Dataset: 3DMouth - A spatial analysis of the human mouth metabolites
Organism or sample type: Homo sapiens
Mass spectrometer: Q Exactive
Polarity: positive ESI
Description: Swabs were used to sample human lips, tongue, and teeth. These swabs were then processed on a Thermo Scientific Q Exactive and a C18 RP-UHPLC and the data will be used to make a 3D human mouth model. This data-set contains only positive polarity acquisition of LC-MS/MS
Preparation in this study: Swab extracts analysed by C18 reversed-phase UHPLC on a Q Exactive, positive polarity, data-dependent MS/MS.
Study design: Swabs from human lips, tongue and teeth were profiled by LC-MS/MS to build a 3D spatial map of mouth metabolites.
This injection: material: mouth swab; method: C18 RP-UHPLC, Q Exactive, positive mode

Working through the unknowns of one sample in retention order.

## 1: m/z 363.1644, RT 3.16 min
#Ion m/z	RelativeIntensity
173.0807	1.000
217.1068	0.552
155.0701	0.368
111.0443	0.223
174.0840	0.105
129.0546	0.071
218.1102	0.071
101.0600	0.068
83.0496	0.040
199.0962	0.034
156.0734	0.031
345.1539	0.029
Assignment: Precursor loses C6H10O4 to 217.1068. [M+H]+ of C16H26O9; best candidate, uncertain: O=C(O)CCCCC(=O)OCCOCCOC(=O)CCCCC(=O)O. Estimated probability 0.57.
Ranked candidates for C16H26O9 [M+H]+: O=C(O)CCCCC(=O)OCCOCCOC(=O)CCCCC(=O)O, p=57%; something else, p=43%

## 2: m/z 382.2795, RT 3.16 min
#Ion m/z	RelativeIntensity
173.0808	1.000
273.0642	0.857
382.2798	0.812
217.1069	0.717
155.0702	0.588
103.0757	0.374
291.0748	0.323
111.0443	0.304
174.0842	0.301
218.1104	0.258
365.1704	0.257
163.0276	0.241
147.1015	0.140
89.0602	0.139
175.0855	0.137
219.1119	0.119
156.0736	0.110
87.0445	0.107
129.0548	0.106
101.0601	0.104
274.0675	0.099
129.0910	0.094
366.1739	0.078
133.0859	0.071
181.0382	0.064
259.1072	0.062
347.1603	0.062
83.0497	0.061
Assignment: Small ions: 101.0601 C5H9O2+, 89.0602 C4H9O2+, 87.0445 C4H7O2+, 83.0497 C5H7O+.

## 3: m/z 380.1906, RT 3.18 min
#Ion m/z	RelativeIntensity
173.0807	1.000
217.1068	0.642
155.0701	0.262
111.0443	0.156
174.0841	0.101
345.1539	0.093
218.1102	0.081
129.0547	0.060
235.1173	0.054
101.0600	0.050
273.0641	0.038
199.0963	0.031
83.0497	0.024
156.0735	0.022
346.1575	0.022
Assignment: Fragment formulas: 217.1068 C10H17O5+, 173.0807 C8H13O4+. [M+NH4]+ of C16H26O9, probably O=C(O)CCCCC(=O)OCCOCCOC(=O)CCCCC(=O)O. Estimated probability 0.78.
Ranked candidates for C16H26O9 [M+NH4]+: O=C(O)CCCCC(=O)OCCOCCOC(=O)CCCCC(=O)O, p=78%; something else, p=22%

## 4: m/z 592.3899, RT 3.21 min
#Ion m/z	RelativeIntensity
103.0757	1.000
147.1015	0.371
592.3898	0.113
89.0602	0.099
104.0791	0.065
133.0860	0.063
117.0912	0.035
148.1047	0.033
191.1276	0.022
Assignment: [M+NH4]+ of C26H54O13; best candidate, uncertain: COCCOCCOCCOCCOCCOCCOCCOCCOCCOCCOCCOCCOC. Estimated probability 0.58.
Ranked candidates for C26H54O13 [M+NH4]+: COCCOCCOCCOCCOCCOCCOCCOCCOCCOCCOCCOCCOC, p=58%; something else, p=42%

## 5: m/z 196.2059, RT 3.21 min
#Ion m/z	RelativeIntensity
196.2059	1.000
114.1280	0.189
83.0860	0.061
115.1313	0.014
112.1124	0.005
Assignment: [M+H]+ of C13H25N, probably N,N-Dicyclohexylmethylamine, CN(C1CCCCC1)C1CCCCC1. Estimated probability 0.88.
Ranked candidates for C13H25N [M+H]+: N,N-Dicyclohexylmethylamine, CN(C1CCCCC1)C1CCCCC1, p=88%; N-hept-6-enylcyclohexanamine, C=CCCCCCNC1CCCCC1, p=5%; something else, p=7%

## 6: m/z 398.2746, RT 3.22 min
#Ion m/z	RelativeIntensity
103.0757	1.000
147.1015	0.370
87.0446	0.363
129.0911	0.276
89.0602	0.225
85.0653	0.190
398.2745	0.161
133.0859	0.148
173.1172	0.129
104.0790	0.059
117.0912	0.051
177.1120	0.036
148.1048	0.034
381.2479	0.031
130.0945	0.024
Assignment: [M+NH4]+ of C18H36O8; best candidate, uncertain: C=CCOCCOCCOCCOCCOCCOCCOCCOC. Estimated probability 0.69.
Ranked candidates for C18H36O8 [M+NH4]+: C=CCOCCOCCOCCOCCOCCOCCOCCOC, p=69%; something else, p=31%

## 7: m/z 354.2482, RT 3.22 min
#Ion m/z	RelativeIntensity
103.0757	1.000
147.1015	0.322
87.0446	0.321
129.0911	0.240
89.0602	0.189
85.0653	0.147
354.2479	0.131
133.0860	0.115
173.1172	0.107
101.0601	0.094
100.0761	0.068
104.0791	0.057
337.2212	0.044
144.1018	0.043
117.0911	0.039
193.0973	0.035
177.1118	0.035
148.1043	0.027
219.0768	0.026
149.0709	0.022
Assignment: C16H36NO7+; most likely C16H32O7 as [M+NH4]+. No structure assigned. Likely class: Organooxygen compounds. A better scan would help confirm this. Estimated probability 0.79.

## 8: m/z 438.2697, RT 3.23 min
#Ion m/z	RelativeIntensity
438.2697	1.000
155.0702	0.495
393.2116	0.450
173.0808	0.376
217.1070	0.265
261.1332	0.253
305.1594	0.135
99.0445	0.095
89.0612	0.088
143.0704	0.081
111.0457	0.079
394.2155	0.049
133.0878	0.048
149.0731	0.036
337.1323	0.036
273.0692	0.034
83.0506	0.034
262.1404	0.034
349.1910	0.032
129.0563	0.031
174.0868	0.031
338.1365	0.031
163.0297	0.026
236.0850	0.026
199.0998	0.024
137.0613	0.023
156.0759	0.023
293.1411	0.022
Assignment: Precursor loses C2H7N to 393.2116. Formula candidates: C20H40NO9+ 0.55. If C20H40NO9+: assigned ions: 393.2116 C18H33O9+, 305.1594 C14H25O7+, 261.1332 C12H21O6+, 217.1070 C10H17O5+, 173.0808 C8H13O4+, 99.0445 C5H7O2+.

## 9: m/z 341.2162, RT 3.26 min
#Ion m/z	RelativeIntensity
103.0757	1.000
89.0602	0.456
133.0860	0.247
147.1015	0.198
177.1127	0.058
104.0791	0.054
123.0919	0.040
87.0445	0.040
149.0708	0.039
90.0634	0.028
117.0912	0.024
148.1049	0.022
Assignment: Assigned ions: 147.1015 C7H15O3+, 103.0757 C5H11O2+, 89.0602 C4H9O2+. [M+H]+ of C15H32O8; a weak lead is COCCOCCOCCOCCOCCOCCOCCO or something close to it. Likely class: Organooxygen compounds. Estimated probability 0.52.
Ranked candidates for C15H32O8 [M+H]+: COCCOCCOCCOCCOCCOCCOCCO, p=50%; something else, p=50%

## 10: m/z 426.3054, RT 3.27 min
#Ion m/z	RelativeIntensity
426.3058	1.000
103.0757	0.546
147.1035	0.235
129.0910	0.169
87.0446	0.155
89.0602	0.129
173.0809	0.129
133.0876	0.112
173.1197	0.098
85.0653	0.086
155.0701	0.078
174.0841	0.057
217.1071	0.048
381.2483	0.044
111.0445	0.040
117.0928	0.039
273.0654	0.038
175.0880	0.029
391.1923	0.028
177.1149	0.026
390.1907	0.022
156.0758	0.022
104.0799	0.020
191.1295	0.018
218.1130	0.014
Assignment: Ion formula probably C20H44NO8+. Another ion of the same compound would help confirm this. Estimated probability 0.61.

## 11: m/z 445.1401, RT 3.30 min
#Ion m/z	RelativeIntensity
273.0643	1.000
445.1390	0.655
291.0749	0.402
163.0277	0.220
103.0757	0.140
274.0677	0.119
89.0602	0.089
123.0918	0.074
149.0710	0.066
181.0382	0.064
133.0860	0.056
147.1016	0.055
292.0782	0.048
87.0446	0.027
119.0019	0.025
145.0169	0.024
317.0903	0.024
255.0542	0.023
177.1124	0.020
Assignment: Small ions: 123.0918 C7H11N2+, 103.0757 C5H11O2+, 89.0602 C4H9O2+.

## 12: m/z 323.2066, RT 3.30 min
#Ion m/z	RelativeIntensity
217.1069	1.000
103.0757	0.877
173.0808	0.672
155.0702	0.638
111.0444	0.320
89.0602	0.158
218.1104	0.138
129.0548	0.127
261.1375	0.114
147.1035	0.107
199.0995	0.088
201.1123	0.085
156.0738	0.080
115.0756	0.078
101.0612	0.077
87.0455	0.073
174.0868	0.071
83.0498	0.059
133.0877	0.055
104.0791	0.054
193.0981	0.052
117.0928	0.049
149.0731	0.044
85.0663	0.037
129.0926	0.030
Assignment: C15H31O7+; most likely C15H30O7 as [M+H]+. No structure assigned. Estimated probability 0.87.

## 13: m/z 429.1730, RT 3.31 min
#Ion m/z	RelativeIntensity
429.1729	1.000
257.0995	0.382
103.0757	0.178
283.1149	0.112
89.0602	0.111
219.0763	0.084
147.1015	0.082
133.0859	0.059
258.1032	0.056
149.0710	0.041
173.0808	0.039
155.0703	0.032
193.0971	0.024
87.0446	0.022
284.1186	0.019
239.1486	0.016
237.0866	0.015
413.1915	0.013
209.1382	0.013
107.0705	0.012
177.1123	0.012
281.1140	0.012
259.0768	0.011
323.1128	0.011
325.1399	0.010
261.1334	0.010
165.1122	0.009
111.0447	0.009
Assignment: Precursor loses C6H10O4 to 283.1149. C18H30NaO10+; most likely C18H30O10 as [M+Na]+. No structure assigned. A better scan would help confirm this. Estimated probability 0.92.
Ranked candidates for C18H30O10 [M+Na]+: O=C(O)CCCCC(=O)OCCOCCOCCOC(=O)CCCCC(=O)O, p=34%; something else, p=66%

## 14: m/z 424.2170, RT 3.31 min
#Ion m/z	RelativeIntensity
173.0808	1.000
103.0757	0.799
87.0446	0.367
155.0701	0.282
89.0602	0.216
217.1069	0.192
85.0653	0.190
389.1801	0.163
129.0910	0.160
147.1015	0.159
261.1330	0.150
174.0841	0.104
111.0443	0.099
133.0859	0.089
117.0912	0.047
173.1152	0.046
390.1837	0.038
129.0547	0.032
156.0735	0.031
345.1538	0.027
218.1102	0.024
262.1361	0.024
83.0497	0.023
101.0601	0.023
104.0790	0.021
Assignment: Precursor loses H2O + NH3 to 389.1801. C18H34NO10+; most likely C18H30O10 as [M+NH4]+. No structure assigned. A better scan would help confirm this. Estimated probability 0.84.
Ranked candidates for C18H30O10 [M+NH4]+: O=C(O)CCCCC(=O)OCCOCCOCCOC(=O)CCCCC(=O)O, p=25%; O=C(CCCCC(=O)OCCOC(=O)CCCCC(=O)OCCO)OCCO, p=4%; something else, p=71%

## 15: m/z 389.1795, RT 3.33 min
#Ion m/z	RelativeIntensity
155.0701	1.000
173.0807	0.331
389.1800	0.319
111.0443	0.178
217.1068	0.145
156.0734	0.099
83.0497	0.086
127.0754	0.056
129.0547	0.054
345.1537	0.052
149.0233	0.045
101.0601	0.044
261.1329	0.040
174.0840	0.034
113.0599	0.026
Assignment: Fragments: 173.0807 C8H13O4+, 111.0443 C6H7O2+. [M+H]+ of C18H28O9; best candidate, uncertain: 1,4,7,14,17-pentaoxacyclotricosane-8,13,18,23-tetrone, O=C1CCCCC(=O)OCCOC(=O)CCCCC(=O)OCCOCCO1. Estimated probability 0.65.
Ranked candidates for C18H28O9 [M+H]+: 1,4,7,14,17-pentaoxacyclotricosane-8,13,18,23-tetrone, O=C1CCCCC(=O)OCCOC(=O)CCCCC(=O)OCCOCCO1, p=65%; something else, p=35%

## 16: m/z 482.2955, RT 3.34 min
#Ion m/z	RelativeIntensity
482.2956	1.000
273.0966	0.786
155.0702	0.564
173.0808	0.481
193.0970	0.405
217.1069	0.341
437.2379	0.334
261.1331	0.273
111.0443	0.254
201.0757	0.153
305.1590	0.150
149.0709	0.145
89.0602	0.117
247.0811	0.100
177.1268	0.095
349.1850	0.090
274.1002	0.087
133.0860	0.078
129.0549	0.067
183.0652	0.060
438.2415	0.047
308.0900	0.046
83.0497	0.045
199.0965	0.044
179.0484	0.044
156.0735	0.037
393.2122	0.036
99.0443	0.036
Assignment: Precursor loses C2H7N to 437.2379. Main product ions: 437.2379 C20H37O10+, 217.1069 C10H17O5+, 173.0808 C8H13O4+. Ion formula probably C22H44NO10+. Estimated probability 0.60.

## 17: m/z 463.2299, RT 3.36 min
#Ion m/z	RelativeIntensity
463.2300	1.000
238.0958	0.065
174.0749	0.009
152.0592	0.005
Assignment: C20H40KO9+; most likely C20H40O9 as [M+K]+. No structure assigned. Likely class: Organooxygen compounds. Another ion of the same compound would help confirm this. Estimated probability 0.85.

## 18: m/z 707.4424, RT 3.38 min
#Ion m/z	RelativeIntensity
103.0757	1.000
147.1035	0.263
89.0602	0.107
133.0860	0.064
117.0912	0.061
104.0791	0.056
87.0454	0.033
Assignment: Fragment formulas: 117.0912 C6H13O2+, 103.0757 C5H11O2+, 89.0602 C4H9O2+. Ion formula probably C32H67O16+. Estimated probability 0.64.
Ranked candidates for C32H66O16 [M+H]+: COCCOCCOCCOCCOCCOCCOCCOCCOCCOCCOCCOCCOCCOCCOCCOC, p=46%; something else, p=54%

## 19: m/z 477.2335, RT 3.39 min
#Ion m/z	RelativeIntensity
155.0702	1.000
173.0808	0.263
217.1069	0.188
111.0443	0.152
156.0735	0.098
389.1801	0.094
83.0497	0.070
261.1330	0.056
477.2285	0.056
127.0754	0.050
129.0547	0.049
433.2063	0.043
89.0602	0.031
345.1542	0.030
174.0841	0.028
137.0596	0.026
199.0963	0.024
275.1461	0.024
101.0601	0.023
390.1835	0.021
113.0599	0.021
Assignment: C22H37O11+; most likely C22H36O11 as [M+H]+. No structure assigned. Estimated probability 0.79.
Ranked candidates for C22H36O11 [M+H]+: O=C1CCCCC(=O)OCCOCCOC(=O)CCCCC(=O)OCCOCCOCCO1 (in silico), p=20%; something else, p=80%
